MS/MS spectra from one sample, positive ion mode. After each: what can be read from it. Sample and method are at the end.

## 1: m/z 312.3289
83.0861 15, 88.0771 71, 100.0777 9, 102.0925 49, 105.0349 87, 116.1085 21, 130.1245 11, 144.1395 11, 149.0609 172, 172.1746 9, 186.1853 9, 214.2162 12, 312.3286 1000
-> Likely formula C20H41NO ([M+H]+, ion C20H42NO+). tR 9.2 min.

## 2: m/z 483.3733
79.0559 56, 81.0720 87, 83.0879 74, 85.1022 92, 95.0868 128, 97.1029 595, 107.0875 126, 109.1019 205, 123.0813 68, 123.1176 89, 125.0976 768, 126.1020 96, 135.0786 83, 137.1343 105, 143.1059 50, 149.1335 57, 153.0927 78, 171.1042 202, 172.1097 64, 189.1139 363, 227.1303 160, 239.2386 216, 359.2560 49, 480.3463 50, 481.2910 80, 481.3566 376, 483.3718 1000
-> Low-mass fragments fit 149.1335 C11H17+, 137.1343 C10H17+, 125.0976 C8H13O+, 123.1176 C9H15+, 109.1019 C8H13+, 97.1029 C7H13+, 95.0868 C7H11+, 85.1022 C6H13+, 79.0559 C6H7+. No formula scored well. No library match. tR 8.6 min.

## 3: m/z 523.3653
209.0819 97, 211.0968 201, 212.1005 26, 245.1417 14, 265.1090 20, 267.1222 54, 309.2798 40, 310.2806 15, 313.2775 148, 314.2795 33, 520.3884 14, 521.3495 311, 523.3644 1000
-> The ion is C28H52NaO7+. Class: Glycerolipids. Estimated probability 1.00. tR 8.6 min.
Assigned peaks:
- m/z 209.0819 C11H13O4+
- m/z 245.1417 C12H21O5+
- m/z 267.1222 C12H20NaO5+
- m/z 313.2775 C19H37O3+
- m/z 523.3644 C28H52NaO7+ (precursor)

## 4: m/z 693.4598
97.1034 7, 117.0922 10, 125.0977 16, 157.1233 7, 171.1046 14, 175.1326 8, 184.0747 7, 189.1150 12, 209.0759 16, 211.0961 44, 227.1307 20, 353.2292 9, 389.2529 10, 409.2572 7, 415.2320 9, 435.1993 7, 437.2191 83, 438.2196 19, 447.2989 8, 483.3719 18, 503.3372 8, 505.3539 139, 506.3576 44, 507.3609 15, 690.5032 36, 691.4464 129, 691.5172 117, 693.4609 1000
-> Ion formula probably C37H66NaO10+. tR 9.1 min.

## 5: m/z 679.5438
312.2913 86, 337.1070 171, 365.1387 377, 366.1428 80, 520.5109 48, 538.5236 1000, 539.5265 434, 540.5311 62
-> Ion formula probably C36H76N2O7P+. Estimated probability 0.61. tR 9.2 min.
Assigned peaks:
- m/z 312.2913 C19H38NO2+
- m/z 520.5109 C34H66NO2+
- m/z 538.5236 C34H68NO3+

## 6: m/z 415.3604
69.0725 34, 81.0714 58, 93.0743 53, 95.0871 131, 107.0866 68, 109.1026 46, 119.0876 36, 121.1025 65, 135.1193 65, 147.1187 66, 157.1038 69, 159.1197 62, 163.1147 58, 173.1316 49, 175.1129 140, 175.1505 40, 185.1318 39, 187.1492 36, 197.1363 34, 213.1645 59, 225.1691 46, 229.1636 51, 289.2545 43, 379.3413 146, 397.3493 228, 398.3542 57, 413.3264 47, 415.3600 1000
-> Tentatively 7-Ketocampesterol, CC(C)C(C)CCC(C)C1CCC2C3C(=O)C=C4CC(O)CCC4(C)C3CCC12C or a related isomer (C28H46O2, [M+H]+). Class: Steroids and steroid derivatives. Estimated probability 0.51. tR 9.2 min.
Assigned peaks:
- m/z 81.0714 C6H9+
- m/z 95.0871 C7H11+
- m/z 107.0866 C8H11+
- m/z 109.1026 C8H13+
- m/z 121.1025 C9H13+
- m/z 147.1187 C11H15+
- m/z 175.1129 C12H15O+
- m/z 175.1505 C13H19+
- m/z 187.1492 C14H19+
- m/z 213.1645 C16H21+
- m/z 289.2545 C20H33O+
- m/z 379.3413 C28H43+ (2 H2O lost)
- m/z 397.3493 C28H45O+ (H2O lost)
- m/z 415.3600 C28H47O2+ (precursor)
Structure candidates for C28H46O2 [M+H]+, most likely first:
- 7-Ketocampesterol, CC(C)C(C)CCC(C)C1CCC2C3C(=O)C=C4CC(O)CCC4(C)C3CCC12C (0.13)
- CC(C)C(C)CCC(C)C1CCC2C3C(C=O)=C4CC(O)CCC4(C)C3CCC12C (0.08)
- CCC(CCCC1CCC2C3C(=O)C=C4CC(O)CCC4(C)C3CCC12C)C(C)C (0.07)
- CC(CCCC(C)(C)C)C1CCC2C3C(=O)C=C4CC(O)CCC4(C)C3CCC12C (0.05)
- C=C1C(=CC=C2CCCC3(C)C2CCC3C(C)CCC(C)C(C)C)CC(O)CC1O (0.03)
- something else (0.64)

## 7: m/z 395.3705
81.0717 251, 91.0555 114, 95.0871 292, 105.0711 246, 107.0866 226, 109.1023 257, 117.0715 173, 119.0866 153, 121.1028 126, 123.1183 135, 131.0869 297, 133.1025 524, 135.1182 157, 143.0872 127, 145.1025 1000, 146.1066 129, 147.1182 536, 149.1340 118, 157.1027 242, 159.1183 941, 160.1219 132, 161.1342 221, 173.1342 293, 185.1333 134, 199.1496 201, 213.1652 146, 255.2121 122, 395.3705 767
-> Ion formula probably C29H47+. Class: Steroids and steroid derivatives. Estimated probability 0.88. tR 9.3 min.
Assigned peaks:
- m/z 91.0555 C7H7+
- m/z 95.0871 C7H11+
- m/z 105.0711 C8H9+
- m/z 107.0866 C8H11+
- m/z 109.1023 C8H13+
- m/z 117.0715 C9H9+
- m/z 119.0866 C9H11+
- m/z 121.1028 C9H13+
- m/z 123.1183 C9H15+
- m/z 131.0869 C10H11+
- m/z 133.1025 C10H13+
- m/z 135.1182 C10H15+
- m/z 143.0872 C11H11+
- m/z 145.1025 C11H13+
- m/z 147.1182 C11H15+
- m/z 149.1340 C11H17+
- m/z 157.1027 C12H13+
- m/z 159.1183 C12H15+
- m/z 161.1342 C12H17+
- m/z 173.1342 C13H17+
- m/z 185.1333 C14H17+
- m/z 199.1496 C15H19+
- m/z 213.1652 C16H21+
- m/z 255.2121 C19H27+
- m/z 395.3705 C29H47+ (precursor)
Structure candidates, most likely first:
- Ikshusterol, CCC(CCC(C)C1CCC2C3C(O)C=C4CC(O)CCC4(C)C3CCC12C)C(C)C as [M+H-2H2O]+ (0.19)
- Stigmast-4-ene-3,6-diol, CCC(CCC(C)C1CCC2C3CC(O)C4=CC(O)CCC4(C)C3CCC12C)C(C)C as [M+H-2H2O]+ (0.04)
- CCC(CCC(C)C1CCC2C3C=CC4=CC=CCC4(C)C3CCC12C)C(C)C as [M+H]+ (0.04)
- something else (0.73)

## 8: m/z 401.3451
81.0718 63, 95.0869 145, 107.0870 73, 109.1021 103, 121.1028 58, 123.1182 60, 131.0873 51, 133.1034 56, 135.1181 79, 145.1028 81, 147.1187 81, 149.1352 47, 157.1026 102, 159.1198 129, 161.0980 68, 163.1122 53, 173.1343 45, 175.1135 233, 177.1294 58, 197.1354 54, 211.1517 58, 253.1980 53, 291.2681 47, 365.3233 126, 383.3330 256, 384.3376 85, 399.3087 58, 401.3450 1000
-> Likely formula C27H44O2 ([M+H]+, ion C27H45O2+). A better scan would help confirm this. Estimated probability 0.79. tR 9.0 min.
Assigned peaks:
- m/z 95.0869 C7H11+
- m/z 107.0870 C8H11+
- m/z 109.1021 C8H13+
- m/z 121.1028 C9H13+
- m/z 123.1182 C9H15+
- m/z 131.0873 C10H11+
- m/z 135.1181 C10H15+
- m/z 145.1028 C11H13+
- m/z 147.1187 C11H15+
- m/z 157.1026 C12H13+
- m/z 161.0980 C11H13O+
- m/z 163.1122 C11H15O+
- m/z 173.1343 C13H17+
- m/z 175.1135 C12H15O+
- m/z 177.1294 C12H17O+
- m/z 365.3233 C27H41+ (2 H2O lost)
- m/z 383.3330 C27H43O+ (H2O lost)
- m/z 401.3450 C27H45O2+ (precursor)
Structure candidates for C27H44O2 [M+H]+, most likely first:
- 7-Oxocholesterol, CC(C)CCCC(C)C1CCC2C3C(=O)C=C4CC(O)CCC4(C)C3CCC12C (0.38)
- CC(C)CCCC(C)C1CCC2C3C(=O)C=C4CCCC(O)C4(C)C3CCC12C (0.07)
- alfacalcidol, C=C1C(=CC=C2CCCC3(C)C2CCC3C(C)CCCC(C)C)CC(O)CC1O (0.07)
- CCCCCCCCC1CCC2C3C(=O)C=C4CC(O)CCC4(C)C3CCC12C (0.06)
- something else (0.42)

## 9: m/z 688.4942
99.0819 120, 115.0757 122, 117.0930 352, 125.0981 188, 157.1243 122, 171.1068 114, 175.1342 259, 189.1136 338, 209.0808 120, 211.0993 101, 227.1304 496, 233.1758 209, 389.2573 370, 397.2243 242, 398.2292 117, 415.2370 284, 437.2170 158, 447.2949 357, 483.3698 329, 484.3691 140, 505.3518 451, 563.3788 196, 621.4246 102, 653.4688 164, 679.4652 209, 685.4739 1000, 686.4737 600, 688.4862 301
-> Low-mass fragments fit 157.1243 C9H17O2+, 125.0981 C8H13O+, 117.0930 C6H13O2+, 99.0819 C6H11O+. Tentative formulas, best first: C35H72NNaO8P+, score 0.21. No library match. tR 9.1 min.

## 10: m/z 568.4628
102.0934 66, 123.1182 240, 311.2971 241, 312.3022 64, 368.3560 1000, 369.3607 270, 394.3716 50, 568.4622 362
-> Likely formula C33H61NO6 ([M+H]+, ion C33H62NO6+). Estimated probability 0.88. tR 8.7 min.
Assigned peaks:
- m/z 123.1182 C9H15+
- m/z 311.2971 C20H39O2+
- m/z 368.3560 C23H46NO2+
- m/z 394.3716 C25H48NO2+
- m/z 568.4622 C33H62NO6+ (precursor)
Structure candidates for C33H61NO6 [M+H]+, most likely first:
- CCCCCCCCCCCCCCCCCC(=O)OCCN1C(C)(C)CC(OC(=O)CCC(=O)O)CC1(C)C (in silico) (0.22)
- something else (0.78)

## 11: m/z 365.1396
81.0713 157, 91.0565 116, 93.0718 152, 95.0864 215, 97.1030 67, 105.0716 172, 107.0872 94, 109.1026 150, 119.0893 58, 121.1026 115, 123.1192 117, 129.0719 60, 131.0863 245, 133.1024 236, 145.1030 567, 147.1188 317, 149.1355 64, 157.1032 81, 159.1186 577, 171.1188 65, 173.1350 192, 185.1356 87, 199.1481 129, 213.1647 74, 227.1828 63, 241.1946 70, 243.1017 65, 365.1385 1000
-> Ion formula probably C22H21O5+. Estimated probability 0.64. tR 8.8 min.
Assigned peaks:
- m/z 81.0713 C6H9+
- m/z 95.0864 C7H11+
- m/z 97.1030 C7H13+
- m/z 105.0716 C8H9+
- m/z 107.0872 C8H11+
- m/z 109.1026 C8H13+
- m/z 121.1026 C9H13+
- m/z 129.0719 C10H9+
- m/z 131.0863 C10H11+
- m/z 133.1024 C10H13+
- m/z 145.1030 C11H13+
- m/z 147.1188 C11H15+
- m/z 157.1032 C12H13+
- m/z 159.1186 C12H15+
- m/z 171.1188 C13H15+
- m/z 243.1017 C15H15O3+
- m/z 365.1385 C22H21O5+ (precursor)

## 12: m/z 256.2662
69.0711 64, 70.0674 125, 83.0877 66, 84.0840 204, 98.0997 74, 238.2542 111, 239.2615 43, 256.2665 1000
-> Ion formula probably C16H34NO+. A better scan would help confirm this. tR 8.8 min.

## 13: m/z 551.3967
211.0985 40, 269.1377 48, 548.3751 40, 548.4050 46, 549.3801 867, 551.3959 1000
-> Ion formula probably C30H56NaO7+. A better scan would help confirm this. tR 9.2 min.

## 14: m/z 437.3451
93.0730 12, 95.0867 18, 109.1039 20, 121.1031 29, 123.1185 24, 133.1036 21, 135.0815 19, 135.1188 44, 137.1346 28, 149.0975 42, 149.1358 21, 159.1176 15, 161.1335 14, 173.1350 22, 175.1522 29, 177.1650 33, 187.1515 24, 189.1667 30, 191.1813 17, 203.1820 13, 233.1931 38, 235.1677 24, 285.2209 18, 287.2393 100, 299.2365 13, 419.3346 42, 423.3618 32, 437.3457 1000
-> Ion formula probably C30H45O2+. Estimated probability 0.52. tR 8.9 min.
Assigned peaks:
- m/z 95.0867 C7H11+
- m/z 121.1031 C9H13+
- m/z 123.1185 C9H15+
- m/z 135.0815 C9H11O+
- m/z 135.1188 C10H15+
- m/z 137.1346 C10H17+
- m/z 149.0975 C10H13O+
- m/z 159.1176 C12H15+
- m/z 161.1335 C12H17+
- m/z 173.1350 C13H17+
- m/z 177.1650 C13H21+
- m/z 191.1813 C14H23+
- m/z 203.1820 C15H23+
- m/z 233.1931 C16H25O+
- m/z 287.2393 C20H31O+
- m/z 419.3346 C30H43O+ (H2O lost)
- m/z 437.3457 C30H45O2+ (precursor)

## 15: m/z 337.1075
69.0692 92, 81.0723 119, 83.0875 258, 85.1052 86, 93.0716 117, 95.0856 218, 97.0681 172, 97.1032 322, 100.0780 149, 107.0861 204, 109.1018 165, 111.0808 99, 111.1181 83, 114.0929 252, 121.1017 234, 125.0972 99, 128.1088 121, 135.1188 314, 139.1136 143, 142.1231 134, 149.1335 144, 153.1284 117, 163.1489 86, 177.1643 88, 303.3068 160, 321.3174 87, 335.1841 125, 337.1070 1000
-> Ion formula probably C18H18NaO5+. A better scan would help confirm this. tR 9.2 min.

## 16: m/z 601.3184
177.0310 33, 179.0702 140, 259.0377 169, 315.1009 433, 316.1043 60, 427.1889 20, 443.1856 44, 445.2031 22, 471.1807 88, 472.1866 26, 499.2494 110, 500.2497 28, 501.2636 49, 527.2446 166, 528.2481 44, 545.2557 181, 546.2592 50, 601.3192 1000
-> Ion formula probably C28H51NaO10P+. A better scan would help confirm this. Estimated probability 0.79. tR 8.3 min.
Assigned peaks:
- m/z 177.0310 C4H11NaO4P+
- m/z 179.0702 C8H12NaO3+
- m/z 427.1889 C19H33NaO7P+
- m/z 443.1856 C19H33NaO8P+
- m/z 445.2031 C21H34O8P+
- m/z 471.1807 C20H33NaO9P+
- m/z 527.2446 C24H41NaO9P+ (C4H10O lost)
- m/z 545.2557 C24H43NaO10P+ (C4H8 lost)
- m/z 601.3192 C28H51NaO10P+ (precursor)

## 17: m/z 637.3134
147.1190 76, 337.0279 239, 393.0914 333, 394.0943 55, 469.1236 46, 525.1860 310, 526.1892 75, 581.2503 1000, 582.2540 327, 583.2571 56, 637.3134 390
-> Losses from the precursor: C4H8 to 581.2503. Low-mass fragments fit 147.1190 C11H15+. No formula scored well. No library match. tR 8.3 min.

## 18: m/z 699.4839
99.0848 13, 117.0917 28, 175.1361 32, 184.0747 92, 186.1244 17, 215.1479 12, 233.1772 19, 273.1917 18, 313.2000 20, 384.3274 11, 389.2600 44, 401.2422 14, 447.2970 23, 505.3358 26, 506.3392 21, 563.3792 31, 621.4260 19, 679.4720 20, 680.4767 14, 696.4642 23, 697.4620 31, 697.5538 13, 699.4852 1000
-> Tentatively the lipid PC 30:4 (C38H68NO8P, [M+H]+). The selected precursor is its M+1 isotope peak. Estimated probability 0.51. tR 9.1 min.

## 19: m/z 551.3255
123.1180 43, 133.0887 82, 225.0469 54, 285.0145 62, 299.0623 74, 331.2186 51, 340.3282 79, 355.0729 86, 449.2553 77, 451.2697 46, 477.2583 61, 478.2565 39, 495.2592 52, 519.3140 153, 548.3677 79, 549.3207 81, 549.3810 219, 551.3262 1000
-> Likely siloxane background ion. A better scan would help confirm this. Estimated probability 0.93. tR 8.5 min.

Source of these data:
Organism or sample type: Homo sapiens
Acquired on: maXis
Preparation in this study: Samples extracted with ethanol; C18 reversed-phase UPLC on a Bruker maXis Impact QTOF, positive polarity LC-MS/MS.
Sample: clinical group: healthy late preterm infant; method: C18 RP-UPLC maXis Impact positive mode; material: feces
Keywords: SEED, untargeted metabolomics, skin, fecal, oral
